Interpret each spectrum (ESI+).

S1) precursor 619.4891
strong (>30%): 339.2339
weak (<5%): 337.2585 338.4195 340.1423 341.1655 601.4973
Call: Ion formula probably C36H68NaO6+. A better scan would help confirm this. RT 540 s.

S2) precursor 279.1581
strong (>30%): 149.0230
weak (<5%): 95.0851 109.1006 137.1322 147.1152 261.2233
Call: Tentatively Dibutyl phthalate, CCCCOC(=O)c1ccccc1C(=O)OCCCC or a related isomer (C16H22O4, [M+H]+). Likely class: Benzene and substituted derivatives. RT 554 s.
Candidates for C16H22O4 [M+H]+, with the chance of each: Dibutyl phthalate, CCCCOC(=O)c1ccccc1C(=O)OCCCC 0.51; Diisobutyl phthalate, CC(C)COC(=O)c1ccccc1C(=O)OCC(C)C 0.07; MEHP, CCCCC(CC)COC(=O)c1ccccc1C(=O)O 0.05; none of these 0.37
Peaks: 149.0230 C8H5O3+; 95.0851 C7H11+

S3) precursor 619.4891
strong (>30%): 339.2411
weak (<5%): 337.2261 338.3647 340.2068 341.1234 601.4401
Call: Ion formula probably C36H68NaO6+. A better scan would help confirm this. RT 529 s.

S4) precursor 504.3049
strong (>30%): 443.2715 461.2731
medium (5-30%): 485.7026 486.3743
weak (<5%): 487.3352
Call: The ion is C23H48NNaO7P+. A better scan would help confirm this. Some main peaks are unassigned, so the spectrum may be mixed. RT 563 s.

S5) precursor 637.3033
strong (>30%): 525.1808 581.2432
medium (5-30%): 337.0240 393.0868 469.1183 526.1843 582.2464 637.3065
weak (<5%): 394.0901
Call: Ion formula probably C33H51O8P2+. RT 466 s.
Candidates for C33H50O8P2 [M+H]+, with the chance of each: CC(C)(C)c1ccc(OP2(=O)OCC3(CO2)COP(=O)(Oc2ccc(C(C)(C)C)cc2C(C)(C)C)OC3)c(C(C)(C)C)c1 0.47; none of these 0.53
Peaks: 637.3065 C33H51O8P2+ (precursor); 581.2432 C29H43O8P2+ (C4H8 lost); 525.1808 C25H35O8P2+; 469.1183 C21H27O8P2+; 393.0868 C15H23O8P2+

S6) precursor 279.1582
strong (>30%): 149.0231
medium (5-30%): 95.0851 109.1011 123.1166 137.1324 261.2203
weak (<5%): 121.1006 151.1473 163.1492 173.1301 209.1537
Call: Tentatively Dibutyl phthalate, CCCCOC(=O)c1ccccc1C(=O)OCCCC or a related isomer (C16H22O4, [M+H]+). Likely class: Benzene and substituted derivatives. RT 491 s.
Candidates for C16H22O4 [M+H]+, with the chance of each: Dibutyl phthalate, CCCCOC(=O)c1ccccc1C(=O)OCCCC 0.51; Diisobutyl phthalate, CC(C)COC(=O)c1ccccc1C(=O)OCC(C)C 0.07; MEHP, CCCCC(CC)COC(=O)c1ccccc1C(=O)O 0.05; none of these 0.37
Peaks: 149.0231 C8H5O3+; 137.1324 C10H17+; 123.1166 C9H15+; 109.1011 C8H13+; 95.0851 C7H11+

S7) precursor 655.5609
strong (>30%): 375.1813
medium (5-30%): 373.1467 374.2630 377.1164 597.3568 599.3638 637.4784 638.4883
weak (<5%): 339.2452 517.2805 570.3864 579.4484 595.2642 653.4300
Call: Ion formula probably C38H75N2O6+. A better scan would help confirm this. Some main peaks are unassigned, so the spectrum may be mixed. RT 534 s.

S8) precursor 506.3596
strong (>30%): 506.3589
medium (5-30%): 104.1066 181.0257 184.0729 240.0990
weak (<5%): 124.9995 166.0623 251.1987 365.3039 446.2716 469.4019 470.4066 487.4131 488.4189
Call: Likely formula C26H52NO6P ([M+H]+, ion C26H53NO6P+). Likely class: Glycerophospholipids. RT 499 s.
Peaks: 506.3589 C26H53NO6P+ (precursor); 365.3039 C23H41O3+; 240.0990 C8H19NO5P+; 184.0729 C5H15NO4P+; 181.0257 C5H10O5P+; 166.0623 C5H13NO3P+; 124.9995 C2H6O4P+; 104.1066 C5H14NO+

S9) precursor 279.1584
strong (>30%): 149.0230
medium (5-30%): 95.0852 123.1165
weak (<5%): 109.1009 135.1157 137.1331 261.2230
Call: Tentatively Dibutyl phthalate, CCCCOC(=O)c1ccccc1C(=O)OCCCC or a related isomer (C16H22O4, [M+H]+). Likely class: Benzene and substituted derivatives. RT 511 s.
Candidates for C16H22O4 [M+H]+, with the chance of each: Dibutyl phthalate, CCCCOC(=O)c1ccccc1C(=O)OCCCC 0.51; Diisobutyl phthalate, CC(C)COC(=O)c1ccccc1C(=O)OCC(C)C 0.07; MEHP, CCCCC(CC)COC(=O)c1ccccc1C(=O)O 0.05; none of these 0.37
Peaks: 149.0230 C8H5O3+; 123.1165 C9H15+; 109.1009 C8H13+; 95.0852 C7H11+

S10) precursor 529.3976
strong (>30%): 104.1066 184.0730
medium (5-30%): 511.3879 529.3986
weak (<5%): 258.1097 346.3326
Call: Ranked ion formulas (unconfirmed): C32H53N2O4+ (score 0.86, explains 89%); C25H58N2O7P+ (score 0.11, explains 96%). If right, neutral C32H52N2O4, [M+H]+. Assuming C32H53N2O4+: peaks explained: 511.3879 C32H51N2O3+, 104.1066 C5H14NO+. Neutral losses: H2O to 511.3879. RT 478 s.

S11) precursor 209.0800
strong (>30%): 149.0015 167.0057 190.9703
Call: Ion formula probably C11H13O4+. Some main peaks are unassigned, so the spectrum may be mixed. RT 535 s.

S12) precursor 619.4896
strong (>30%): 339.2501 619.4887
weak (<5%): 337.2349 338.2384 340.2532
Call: Ion formula probably C36H68NaO6+. RT 506 s.
Peaks: 619.4887 C36H68NaO6+ (precursor); 339.2501 C18H36NaO4+; 337.2349 C18H34NaO4+

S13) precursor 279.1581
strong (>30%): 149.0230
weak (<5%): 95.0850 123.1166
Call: Tentatively Dibutyl phthalate, CCCCOC(=O)c1ccccc1C(=O)OCCCC or a related isomer (C16H22O4, [M+H]+). Likely class: Benzene and substituted derivatives. RT 541 s.
Candidates for C16H22O4 [M+H]+, with the chance of each: Dibutyl phthalate, CCCCOC(=O)c1ccccc1C(=O)OCCCC 0.52; Diisobutyl phthalate, CC(C)COC(=O)c1ccccc1C(=O)OCC(C)C 0.07; MEHP, CCCCC(CC)COC(=O)c1ccccc1C(=O)O 0.05; none of these 0.36
Peaks: 149.0230 C8H5O3+

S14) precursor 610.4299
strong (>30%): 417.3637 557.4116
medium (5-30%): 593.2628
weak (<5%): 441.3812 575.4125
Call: The ion is C34H60NO8+. A better scan would help confirm this. RT 568 s.

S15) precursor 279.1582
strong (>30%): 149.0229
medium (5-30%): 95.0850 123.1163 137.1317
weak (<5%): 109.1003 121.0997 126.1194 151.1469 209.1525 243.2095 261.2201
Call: Likely formula C16H22O4 ([M+H]+, ion C16H23O4+). Likely class: Benzene and substituted derivatives. RT 502 s.
Candidates for C16H22O4 [M+H]+, with the chance of each: Dibutyl phthalate, CCCCOC(=O)c1ccccc1C(=O)OCCCC 0.30; Diisobutyl phthalate, CC(C)COC(=O)c1ccccc1C(=O)OCC(C)C 0.10; MEHP, CCCCC(CC)COC(=O)c1ccccc1C(=O)O 0.04; none of these 0.56
Peaks: 149.0229 C8H5O3+; 137.1317 C10H17+; 123.1163 C9H15+; 109.1003 C8H13+; 95.0850 C7H11+

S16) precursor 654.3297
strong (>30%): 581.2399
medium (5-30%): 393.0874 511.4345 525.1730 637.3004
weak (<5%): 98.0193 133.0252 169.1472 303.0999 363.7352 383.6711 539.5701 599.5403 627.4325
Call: Likely formula C33H50O8P2 ([M+NH4]+, ion C33H54NO8P2+). A better scan would help confirm this. RT 476 s.
Candidates for C33H50O8P2 [M+NH4]+, with the chance of each: CC(C)(C)c1ccc(OP2(=O)OCC3(CO2)COP(=O)(Oc2ccc(C(C)(C)C)cc2C(C)(C)C)OC3)c(C(C)(C)C)c1 0.28; none of these 0.72
Peaks: 581.2399 C29H43O8P2+ (C4H11N lost); 303.0999 C20H15O3+

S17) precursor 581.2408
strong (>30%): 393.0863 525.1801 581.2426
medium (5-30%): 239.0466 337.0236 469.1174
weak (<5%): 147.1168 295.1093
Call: Ranked ion formulas (unconfirmed): C29H43O8P2+ (score 0.18, explains 100%). Neutral losses: C4H8 to 525.1801. By mass alone: 147.1168 C11H15+. RT 470 s.

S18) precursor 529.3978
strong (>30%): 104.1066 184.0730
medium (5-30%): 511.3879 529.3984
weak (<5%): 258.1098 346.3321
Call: Ranked ion formulas (unconfirmed): C25H58N2O7P+ (score 0.18, explains 100%). Neutral losses: H2O to 511.3879. By mass alone: 104.1066 C5H14NO+. Possible markers: 104.1066 (choline). RT 468 s.

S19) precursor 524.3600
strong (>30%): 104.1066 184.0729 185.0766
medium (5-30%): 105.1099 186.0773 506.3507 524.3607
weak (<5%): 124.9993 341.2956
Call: Ion formula probably C26H53NO7P+. Likely class: Glycerophospholipids. What was isolated is the M+2 isotope of that ion. RT 464 s.

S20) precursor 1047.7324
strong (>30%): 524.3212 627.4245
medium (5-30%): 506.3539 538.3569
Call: The ion is C52H109N2O14P2+. A better scan would help confirm this. Some main peaks are unassigned, so the spectrum may be mixed. RT 544 s.

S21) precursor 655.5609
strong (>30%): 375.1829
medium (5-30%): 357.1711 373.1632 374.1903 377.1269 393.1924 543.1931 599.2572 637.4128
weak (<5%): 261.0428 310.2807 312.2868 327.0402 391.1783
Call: Ion formula probably C38H75N2O6+. A better scan would help confirm this. Some main peaks are unassigned, so the spectrum may be mixed. RT 533 s.

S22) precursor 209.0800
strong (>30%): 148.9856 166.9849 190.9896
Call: Ion formula probably C11H13O4+. A better scan would help confirm this. Some main peaks are unassigned, so the spectrum may be mixed. RT 550 s.

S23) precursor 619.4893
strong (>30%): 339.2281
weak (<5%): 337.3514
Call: Ion formula probably C36H68NaO6+. A better scan would help confirm this. RT 516 s.

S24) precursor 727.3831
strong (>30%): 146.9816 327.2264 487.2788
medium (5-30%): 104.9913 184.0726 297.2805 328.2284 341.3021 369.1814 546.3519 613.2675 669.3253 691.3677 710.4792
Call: Not annotated. RT 523 s.

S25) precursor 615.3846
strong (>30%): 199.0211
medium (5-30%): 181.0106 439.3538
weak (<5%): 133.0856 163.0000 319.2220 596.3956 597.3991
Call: Ion formula probably C34H56NaO8+. RT 572 s.
Peaks: 439.3538 C28H48NaO2+; 199.0211 C6H8NaO6+; 181.0106 C6H6NaO5+

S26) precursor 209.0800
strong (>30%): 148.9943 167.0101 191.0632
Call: Ion formula probably C11H13O4+. Some main peaks are unassigned, so the spectrum may be mixed. RT 506 s.

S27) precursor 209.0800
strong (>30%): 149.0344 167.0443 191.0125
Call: Ion formula probably C11H13O4+. Some main peaks are unassigned, so the spectrum may be mixed. RT 569 s.

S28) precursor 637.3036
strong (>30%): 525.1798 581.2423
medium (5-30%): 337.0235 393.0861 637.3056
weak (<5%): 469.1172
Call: Ion formula probably C33H51O8P2+. Another ion of the same compound would help confirm this. RT 486 s.
Peaks: 637.3056 C33H51O8P2+ (precursor); 581.2423 C29H43O8P2+ (C4H8 lost); 525.1798 C25H35O8P2+; 393.0861 C15H23O8P2+; 337.0235 C11H15O8P2+

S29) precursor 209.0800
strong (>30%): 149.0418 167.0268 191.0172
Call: Ion formula probably C11H13O4+. A better scan would help confirm this. Some main peaks are unassigned, so the spectrum may be mixed. RT 560 s.

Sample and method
Sample origin: Homo sapiens
Mass spectrometer: LTQ Velos ETD
Clinical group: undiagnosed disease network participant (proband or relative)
Method: LC-MS/MS lipidomics, positive mode
Material: blood plasma
Title: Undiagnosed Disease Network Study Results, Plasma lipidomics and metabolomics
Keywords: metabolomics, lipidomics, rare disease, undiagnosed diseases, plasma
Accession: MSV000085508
